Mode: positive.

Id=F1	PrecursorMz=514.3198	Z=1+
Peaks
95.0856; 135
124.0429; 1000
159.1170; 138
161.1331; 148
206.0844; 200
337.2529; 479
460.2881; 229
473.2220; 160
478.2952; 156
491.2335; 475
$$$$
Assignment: Tentatively CC(CCC(=O)NCCS(C)(=O)=O)C1CCC2C3C(O)CC4CC(O)CCC4(C)C3CC(O)C12C or a related isomer (C27H47NO6S, [M+H]+). Likely class: Steroids and steroid derivatives. This scan alone may not settle the call. RT 252 s.
Annotated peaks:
- 460.2881: C27H42NO3S+ loss of 3 H2O
- 337.2529: C24H33O+
- 206.0844: C8H16NO3S+
- 161.1331: C12H17+
- 159.1170: C12H15+
- 124.0429: C3H10NO2S+
- 95.0856: C7H11+
Possible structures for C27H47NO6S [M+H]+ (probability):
- CC(CCC(=O)NCCS(C)(=O)=O)C1CCC2C3C(O)CC4CC(O)CCC4(C)C3CC(O)C12C: 0.21
- CC(CCC(=O)NCCS(C)(=O)=O)C1CCC2C3C(O)C(O)C4CC(O)CCC4(C)C3CCC12C (in silico): 0.05
- not listed: 0.74

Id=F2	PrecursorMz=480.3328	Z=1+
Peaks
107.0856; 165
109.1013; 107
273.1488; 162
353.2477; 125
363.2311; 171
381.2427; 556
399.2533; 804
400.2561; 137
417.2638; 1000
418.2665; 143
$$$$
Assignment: Ion C27H46NO6+, likely [M+NH4]+ of C27H42O6; structure open. RT 253 s.
Annotated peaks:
- 417.2638: C25H37O5+ loss of C2H9NO
- 399.2533: C25H35O4+ loss of C2H11NO2
- 381.2427: C25H33O3+ loss of C2H13NO3
- 363.2311: C25H31O2+
- 353.2477: C24H33O2+
- 109.1013: C8H13+
- 107.0856: C8H11+

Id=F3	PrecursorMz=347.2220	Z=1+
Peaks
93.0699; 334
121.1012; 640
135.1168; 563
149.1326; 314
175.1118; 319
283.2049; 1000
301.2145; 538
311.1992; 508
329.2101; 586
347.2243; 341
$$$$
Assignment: Ion C21H31O4+, likely [M+H]+ of C21H30O4; structure open. RT 253 s.
Annotated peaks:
- 347.2243: C21H31O4+ precursor
- 329.2101: C21H29O3+ loss of H2O
- 311.1992: C21H27O2+ loss of 2 H2O
- 283.2049: C20H27O+ loss of CH2O2 + H2O
- 175.1118: C12H15O+
- 149.1326: C11H17+
- 135.1168: C10H15+
- 121.1012: C9H13+
- 93.0699: C7H9+

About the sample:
Source: Rattus norvegicus
Mass spectrometer: maXis
Method: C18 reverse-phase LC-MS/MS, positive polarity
Material: feces
Data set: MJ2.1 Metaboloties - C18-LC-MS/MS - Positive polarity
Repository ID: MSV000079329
